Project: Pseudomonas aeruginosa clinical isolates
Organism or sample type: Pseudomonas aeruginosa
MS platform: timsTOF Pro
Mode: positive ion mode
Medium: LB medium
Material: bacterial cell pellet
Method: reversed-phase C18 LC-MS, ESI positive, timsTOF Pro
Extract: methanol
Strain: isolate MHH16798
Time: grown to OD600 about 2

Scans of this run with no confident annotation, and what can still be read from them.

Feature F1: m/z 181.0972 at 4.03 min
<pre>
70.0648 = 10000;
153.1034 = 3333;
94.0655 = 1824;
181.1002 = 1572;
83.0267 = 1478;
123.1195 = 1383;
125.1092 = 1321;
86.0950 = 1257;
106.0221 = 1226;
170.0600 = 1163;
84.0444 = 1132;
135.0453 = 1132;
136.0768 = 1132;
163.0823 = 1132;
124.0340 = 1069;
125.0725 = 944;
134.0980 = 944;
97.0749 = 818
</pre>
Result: The ion is C9H13N2O2+.

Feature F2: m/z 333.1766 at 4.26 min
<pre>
86.0962 = 10000 (C5H12N+);
201.1233 = 4214 (C9H17N2O3+);
143.1172 = 3787 (C7H15N2O+);
187.1439 = 1964 (C9H19N2O2+);
163.0699 = 1279;
106.0495 = 958 (C3H8NO3+);
60.0437 = 776 (C2H6NO+);
145.0642 = 768 (C10H9O+);
173.1283 = 713 (C8H17N2O2+);
88.0384 = 678;
84.0798 = 559 (C5H10N+);
74.0595 = 510 (C3H8NO+);
171.1125 = 496 (C8H15N2O2+);
70.0300 = 489;
144.1206 = 482;
74.0232 = 468 (C2H4NO2+);
229.1164 = 419;
228.1326 = 405
</pre>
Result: Best ion formula, uncertain: C13H25N4O6+.

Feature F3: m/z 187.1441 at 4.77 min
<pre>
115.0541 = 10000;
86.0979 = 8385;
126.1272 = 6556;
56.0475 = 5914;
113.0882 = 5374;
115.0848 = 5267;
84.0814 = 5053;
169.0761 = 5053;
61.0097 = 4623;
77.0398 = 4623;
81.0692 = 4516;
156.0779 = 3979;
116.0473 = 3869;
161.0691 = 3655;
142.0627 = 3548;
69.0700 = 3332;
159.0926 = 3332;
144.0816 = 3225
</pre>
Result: Best ion formula, uncertain: C9H19N2O2+. May be an in-source fragment.

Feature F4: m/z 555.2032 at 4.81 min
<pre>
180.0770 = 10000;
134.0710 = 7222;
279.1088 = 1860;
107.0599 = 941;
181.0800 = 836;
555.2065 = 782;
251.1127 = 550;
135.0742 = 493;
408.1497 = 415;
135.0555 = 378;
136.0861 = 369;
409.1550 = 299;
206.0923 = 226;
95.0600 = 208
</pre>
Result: By mass alone: 134.0710 C7H8N3+, 107.0599 C6H7N2+. No confident formula. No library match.

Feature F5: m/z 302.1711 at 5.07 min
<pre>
70.0644 = 10000 (C4H8N+);
215.1382 = 4702 (C10H19N2O3+ (C3H5NO2 lost));
72.0801 = 3735 (C4H10N+);
86.0970 = 3562 (C5H12N+);
157.0971 = 3562 (C7H13N2O2+);
84.0796 = 3188;
169.1331 = 2220 (C9H17N2O+);
84.0445 = 2035 (C4H6NO+);
129.1013 = 1526 (C6H13N2O+);
127.0877 = 1501;
116.0713 = 1427 (C5H10NO2+);
71.0597 = 955 (C3H7N2+);
74.0587 = 955;
216.1432 = 881;
130.0560 = 794;
143.1180 = 757 (C7H15N2O+);
57.0336 = 657 (C3H5O+);
245.1647 = 583
</pre>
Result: Ion C13H24N3O5+, likely [M+H]+ of C13H23N3O5; structure open.
Candidates for C13H23N3O5 [M+H]+, with the chance of each: Pro-Ser-Val, CC(C)C(NC(=O)C(CO)NC(=O)C1CCCN1)C(=O)O, p=20%; Ser-Pro-Val, CC(C)C(NC(=O)C1CCCN1C(=O)C(N)CO)C(=O)O, p=12%; Pro-Val-Ser, CC(C)C(NC(=O)C1CCCN1)C(=O)NC(CO)C(=O)O, p=3%; not listed, p=65%

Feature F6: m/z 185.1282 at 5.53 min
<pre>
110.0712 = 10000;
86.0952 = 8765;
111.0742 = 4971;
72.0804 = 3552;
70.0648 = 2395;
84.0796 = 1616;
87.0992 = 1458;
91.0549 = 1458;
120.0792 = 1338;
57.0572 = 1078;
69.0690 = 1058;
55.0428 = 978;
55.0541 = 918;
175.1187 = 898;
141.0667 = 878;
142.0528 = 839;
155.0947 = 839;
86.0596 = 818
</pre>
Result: Best ion formula, uncertain: C9H17N2O2+.

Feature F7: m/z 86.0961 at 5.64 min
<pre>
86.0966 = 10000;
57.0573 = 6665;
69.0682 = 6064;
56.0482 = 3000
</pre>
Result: The ion is C5H12N+. A better scan would help confirm this.

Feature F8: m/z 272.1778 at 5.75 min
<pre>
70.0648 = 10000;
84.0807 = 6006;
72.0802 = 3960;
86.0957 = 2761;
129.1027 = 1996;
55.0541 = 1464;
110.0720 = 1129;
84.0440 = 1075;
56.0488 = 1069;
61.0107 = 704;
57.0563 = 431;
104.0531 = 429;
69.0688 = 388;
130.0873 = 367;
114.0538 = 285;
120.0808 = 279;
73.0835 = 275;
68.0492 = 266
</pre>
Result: By mass alone: 129.1027 C6H13N2O+, 84.0807 C5H10N+, 84.0440 C4H6NO+, 72.0802 C4H10N+, 70.0648 C4H8N+, 55.0541 C4H7+. Commonly read as 84.0807 (lysine or pipecolate immonium), 70.0648 (proline immonium), though other structures fit. Ranked ion formulas (unconfirmed): C14H27NO2P+, score 0.12. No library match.

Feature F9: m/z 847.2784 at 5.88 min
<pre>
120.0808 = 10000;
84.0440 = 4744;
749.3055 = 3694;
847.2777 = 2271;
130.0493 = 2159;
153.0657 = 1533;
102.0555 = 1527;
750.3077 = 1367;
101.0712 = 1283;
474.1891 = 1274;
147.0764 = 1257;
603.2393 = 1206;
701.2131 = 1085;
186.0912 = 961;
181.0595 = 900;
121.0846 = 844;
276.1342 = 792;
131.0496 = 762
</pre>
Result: By mass alone: 153.0657 C7H9N2O2+, 147.0764 C5H11N2O3+, 130.0493 C5H8NO3+, 120.0808 C8H10N+, 102.0555 C4H8NO2+, 101.0712 C4H9N2O+, 84.0440 C4H6NO+. Commonly read as 120.0808 (phenylalanine immonium), 84.0440 (glutamate or glutamine fragment), though other structures fit. No confident formula. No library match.

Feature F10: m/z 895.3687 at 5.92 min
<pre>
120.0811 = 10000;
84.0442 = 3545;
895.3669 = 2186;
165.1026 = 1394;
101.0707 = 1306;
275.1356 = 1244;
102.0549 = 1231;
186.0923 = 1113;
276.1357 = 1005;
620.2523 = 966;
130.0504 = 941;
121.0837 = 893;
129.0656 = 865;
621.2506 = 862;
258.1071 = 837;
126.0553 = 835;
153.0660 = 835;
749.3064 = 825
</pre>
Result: By mass alone: 165.1026 C9H13N2O+, 153.0660 C7H9N2O2+, 130.0504 C5H8NO3+, 129.0656 C5H9N2O2+, 126.0553 C6H8NO2+, 120.0811 C8H10N+, 102.0549 C4H8NO2+, 101.0707 C4H9N2O+, 84.0442 C4H6NO+. Commonly read as 120.0811 (phenylalanine immonium), 84.0442 (glutamate or glutamine fragment), though other structures fit. No confident formula. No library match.

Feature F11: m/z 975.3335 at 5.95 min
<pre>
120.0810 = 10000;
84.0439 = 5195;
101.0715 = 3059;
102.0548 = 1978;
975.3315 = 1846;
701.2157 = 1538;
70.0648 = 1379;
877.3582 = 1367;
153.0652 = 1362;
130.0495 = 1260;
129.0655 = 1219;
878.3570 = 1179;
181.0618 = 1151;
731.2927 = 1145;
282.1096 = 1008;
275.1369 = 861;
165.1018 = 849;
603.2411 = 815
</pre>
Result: Mass differences fit H3PO4 to 877.3582. By mass alone: 130.0495 C5H8NO3+, 129.0655 C5H9N2O2+, 120.0810 C8H10N+, 102.0548 C4H8NO2+, 101.0715 C4H9N2O+, 84.0439 C4H6NO+, 70.0648 C4H8N+. Commonly read as 120.0810 (phenylalanine immonium), 84.0439 (glutamate or glutamine fragment), though other structures fit. No confident formula. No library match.

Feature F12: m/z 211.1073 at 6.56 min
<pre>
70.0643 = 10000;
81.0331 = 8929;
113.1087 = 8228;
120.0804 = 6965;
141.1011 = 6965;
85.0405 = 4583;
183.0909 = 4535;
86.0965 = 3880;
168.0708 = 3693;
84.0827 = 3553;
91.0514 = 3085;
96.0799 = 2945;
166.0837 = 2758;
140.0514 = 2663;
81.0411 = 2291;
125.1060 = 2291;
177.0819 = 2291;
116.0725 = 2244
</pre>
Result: [M+H]+ of C10H14N2O3; best candidate, uncertain: Aprobarbital, C=CCC1(C(C)C)C(=O)NC(=O)NC1=O.

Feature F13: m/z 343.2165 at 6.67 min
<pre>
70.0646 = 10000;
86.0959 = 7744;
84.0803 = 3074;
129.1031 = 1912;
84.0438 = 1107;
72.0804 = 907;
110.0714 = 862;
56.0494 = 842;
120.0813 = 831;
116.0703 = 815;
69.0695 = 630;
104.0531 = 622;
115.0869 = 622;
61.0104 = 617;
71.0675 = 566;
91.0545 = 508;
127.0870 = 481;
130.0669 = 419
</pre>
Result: By mass alone: 120.0813 C8H10N+, 116.0703 C5H10NO2+, 115.0869 C5H11N2O+, 110.0714 C5H8N3+, 91.0545 C7H7+, 86.0959 C5H12N+, 84.0803 C5H10N+, 72.0804 C4H10N+, 70.0646 C4H8N+, 69.0695 C5H9+, 56.0494 C3H6N+. Commonly read as 86.0959 (leucine or isoleucine immonium), 84.0803 (lysine or pipecolate immonium), 70.0646 (proline immonium), though other structures fit. No confident formula. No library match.

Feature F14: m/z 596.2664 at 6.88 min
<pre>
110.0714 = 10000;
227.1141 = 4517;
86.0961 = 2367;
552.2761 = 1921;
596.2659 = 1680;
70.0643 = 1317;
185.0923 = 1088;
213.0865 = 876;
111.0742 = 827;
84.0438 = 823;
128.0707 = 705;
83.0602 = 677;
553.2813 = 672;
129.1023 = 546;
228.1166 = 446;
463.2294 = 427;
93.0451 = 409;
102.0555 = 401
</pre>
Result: Mass differences fit CO2 to 552.2761. By mass alone: 129.1023 C6H13N2O+, 128.0707 C6H10NO2+, 110.0714 C5H8N3+, 86.0961 C5H12N+, 84.0438 C4H6NO+, 83.0602 C4H7N2+. Commonly read as 110.0714 (histidine immonium), 86.0961 (leucine or isoleucine immonium), though other structures fit. No confident formula. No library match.

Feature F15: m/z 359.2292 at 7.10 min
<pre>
86.0962 = 10000 (C5H12N+);
84.0439 = 3696 (C4H6NO+);
70.0648 = 3225 (C4H8N+);
131.1182 = 2252 (C6H15N2O+);
228.1342 = 1346 (C10H18N3O3+);
72.0804 = 1331 (C4H10N+);
69.0690 = 1205 (C5H9+);
229.1179 = 1118 (C10H17N2O4+);
181.0980 = 922 (C9H13N2O2+);
246.1457 = 767 (C10H20N3O4+);
242.1504 = 759 (C11H20N3O3+);
209.0917 = 704;
56.0489 = 687 (C3H6N+);
129.1024 = 657 (C6H13N2O+);
183.1136 = 594 (C9H15N2O2+);
101.0708 = 562 (C4H9N2O+);
104.0529 = 562;
84.0808 = 532 (C5H10N+)
</pre>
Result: Tentatively Ile-Gln-Val, CCC(C)C(N)C(=O)NC(CCC(N)=O)C(=O)NC(C(=O)O)C(C)C or a related isomer (C16H30N4O5, [M+H]+).
Candidates for C16H30N4O5 [M+H]+, with the chance of each: Ile-Gln-Val, CCC(C)C(N)C(=O)NC(CCC(N)=O)C(=O)NC(C(=O)O)C(C)C, p=38%; Leu-Gln-Val, CC(C)CC(N)C(=O)NC(CCC(N)=O)C(=O)NC(C(=O)O)C(C)C, p=11%; not listed, p=51%

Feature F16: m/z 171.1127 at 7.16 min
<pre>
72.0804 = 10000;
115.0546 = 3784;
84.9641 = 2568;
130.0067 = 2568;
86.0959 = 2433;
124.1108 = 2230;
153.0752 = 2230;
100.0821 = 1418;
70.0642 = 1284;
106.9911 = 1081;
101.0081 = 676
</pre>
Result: Ion C8H15N2O2+, likely [M+H]+ of C8H14N2O2; structure open.

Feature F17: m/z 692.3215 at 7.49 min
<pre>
120.0810 = 10000 (C8H10N+);
230.1138 = 9365 (C9H16N3O4+);
70.0647 = 4409 (C4H8N+);
350.1347 = 1964 (C16H20N3O6+);
86.0961 = 1702 (C5H12N+);
231.1158 = 1186;
121.0843 = 830;
435.2254 = 671;
201.1228 = 551 (C9H17N2O3+);
332.1241 = 466 (C16H18N3O5+);
213.0873 = 393;
133.0603 = 384;
351.1371 = 343;
463.2171 = 299;
207.1124 = 258;
110.0718 = 251;
235.1098 = 207
</pre>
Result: Ion C31H46N7O11+, likely [M+H]+ of C31H45N7O11; structure open.
Candidates for C31H45N7O11 [M+H]+, with the chance of each: CCC(C)C(NC(=O)C(CC(=O)O)NC(=O)C(CO)NC(=O)C(N)Cc1ccccc1)C(=O)N1CCCC1C(=O)NC(CC(N)=O)C(=O)O (in silico), p=16%; not listed, p=84%

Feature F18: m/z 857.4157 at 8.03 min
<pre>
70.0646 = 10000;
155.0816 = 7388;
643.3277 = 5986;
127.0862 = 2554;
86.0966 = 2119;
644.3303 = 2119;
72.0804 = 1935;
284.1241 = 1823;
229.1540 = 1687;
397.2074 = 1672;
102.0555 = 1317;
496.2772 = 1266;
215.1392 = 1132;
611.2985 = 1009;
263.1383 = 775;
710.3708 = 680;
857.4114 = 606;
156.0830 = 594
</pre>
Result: By mass alone: 155.0816 C7H11N2O2+, 127.0862 C6H11N2O+, 102.0555 C4H8NO2+, 86.0966 C5H12N+, 72.0804 C4H10N+, 70.0646 C4H8N+. Commonly read as 86.0966 (leucine or isoleucine immonium), 70.0646 (proline immonium), though other structures fit. No confident formula. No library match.

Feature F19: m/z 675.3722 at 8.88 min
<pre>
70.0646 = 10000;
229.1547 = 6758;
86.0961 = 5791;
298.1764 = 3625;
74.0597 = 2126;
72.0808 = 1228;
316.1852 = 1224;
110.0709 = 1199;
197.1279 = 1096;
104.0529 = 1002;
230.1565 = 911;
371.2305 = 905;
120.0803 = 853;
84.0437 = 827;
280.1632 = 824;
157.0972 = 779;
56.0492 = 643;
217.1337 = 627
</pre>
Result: By mass alone: 157.0972 C7H13N2O2+, 120.0803 C8H10N+, 110.0709 C5H8N3+, 86.0961 C5H12N+, 74.0597 C3H8NO+, 72.0808 C4H10N+, 70.0646 C4H8N+, 56.0492 C3H6N+. Commonly read as 86.0961 (leucine or isoleucine immonium), 70.0646 (proline immonium), though other structures fit. No confident formula. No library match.

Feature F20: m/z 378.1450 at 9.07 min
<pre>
130.0650 = 10000 (C9H8N+);
70.0647 = 9951 (C4H8N+);
188.0708 = 8618 (C11H10NO2+);
174.0551 = 7070 (C10H8NO2+);
144.0811 = 5654 (C10H10N+);
159.0919 = 4885 (C10H11N2+);
120.0437 = 4072 (C7H6NO+);
343.1081 = 3826 (C21H15N2O3+ (H2O + NH3 lost));
289.0976 = 3071 (C18H13N2O2+ (C3H7NO2 lost));
154.0647 = 2959 (C11H8N+);
170.0598 = 2886 (C11H8NO+);
72.0802 = 2856 (C4H10N+);
120.0802 = 2844 (C8H10N+);
205.0972 = 2683 (C11H13N2O2+);
118.0649 = 2162 (C8H8N+);
146.0603 = 2131 (C9H8NO+);
142.0651 = 1989 (C10H8N+);
132.0815 = 1929 (C9H10N+)
</pre>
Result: Ion C21H20N3O4+, likely [M+H]+ of C21H19N3O4; structure open.

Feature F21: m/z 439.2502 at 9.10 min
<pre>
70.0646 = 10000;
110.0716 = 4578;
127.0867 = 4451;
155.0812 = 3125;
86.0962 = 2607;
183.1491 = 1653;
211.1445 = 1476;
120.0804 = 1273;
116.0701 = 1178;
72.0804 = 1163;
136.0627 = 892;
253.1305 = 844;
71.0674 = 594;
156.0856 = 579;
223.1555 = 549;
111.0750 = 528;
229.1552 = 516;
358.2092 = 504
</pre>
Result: By mass alone: 155.0812 C7H11N2O2+, 127.0867 C6H11N2O+, 120.0804 C8H10N+, 116.0701 C5H10NO2+, 110.0716 C5H8N3+, 86.0962 C5H12N+, 72.0804 C4H10N+, 70.0646 C4H8N+. Commonly read as 110.0716 (histidine immonium), 86.0962 (leucine or isoleucine immonium), 70.0646 (proline immonium), though other structures fit. No confident formula. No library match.

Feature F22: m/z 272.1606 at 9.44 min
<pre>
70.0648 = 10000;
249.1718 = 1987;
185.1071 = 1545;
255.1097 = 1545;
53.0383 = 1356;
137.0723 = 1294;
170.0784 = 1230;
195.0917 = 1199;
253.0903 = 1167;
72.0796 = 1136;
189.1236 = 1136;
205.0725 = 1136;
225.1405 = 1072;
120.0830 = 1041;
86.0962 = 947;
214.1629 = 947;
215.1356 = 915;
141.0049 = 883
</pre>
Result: By mass alone: 86.0962 C5H12N+, 70.0648 C4H8N+, 53.0383 C4H5+. Commonly read as 70.0648 (proline immonium), though other structures fit. No confident formula. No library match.

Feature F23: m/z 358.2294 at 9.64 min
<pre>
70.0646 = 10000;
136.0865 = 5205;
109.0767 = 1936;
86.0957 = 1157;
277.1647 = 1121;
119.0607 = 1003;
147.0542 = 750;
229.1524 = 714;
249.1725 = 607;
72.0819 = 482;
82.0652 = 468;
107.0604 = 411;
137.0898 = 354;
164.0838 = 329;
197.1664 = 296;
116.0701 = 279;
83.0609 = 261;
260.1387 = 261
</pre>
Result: By mass alone: 136.0865 C7H10N3+, 119.0607 C7H7N2+, 70.0646 C4H8N+. Commonly read as 70.0646 (proline immonium), though other structures fit. No confident formula. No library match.

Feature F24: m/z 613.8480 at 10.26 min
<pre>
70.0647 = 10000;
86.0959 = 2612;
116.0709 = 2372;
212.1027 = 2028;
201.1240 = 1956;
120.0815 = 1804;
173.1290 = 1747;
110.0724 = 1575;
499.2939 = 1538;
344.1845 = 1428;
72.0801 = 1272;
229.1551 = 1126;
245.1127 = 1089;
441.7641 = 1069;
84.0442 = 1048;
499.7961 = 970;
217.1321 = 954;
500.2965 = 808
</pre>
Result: By mass alone: 173.1290 C8H17N2O2+, 116.0709 C5H10NO2+, 86.0959 C5H12N+, 84.0442 C4H6NO+, 70.0647 C4H8N+. Commonly read as 86.0959 (leucine or isoleucine immonium), 70.0647 (proline immonium), though other structures fit. No confident formula. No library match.

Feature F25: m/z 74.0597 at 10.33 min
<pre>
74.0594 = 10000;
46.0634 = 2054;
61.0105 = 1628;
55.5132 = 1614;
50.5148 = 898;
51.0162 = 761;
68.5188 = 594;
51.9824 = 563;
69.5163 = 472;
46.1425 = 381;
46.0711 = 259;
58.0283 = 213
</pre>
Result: Best ion formula, uncertain: C3H8NO+. May be an in-source fragment.
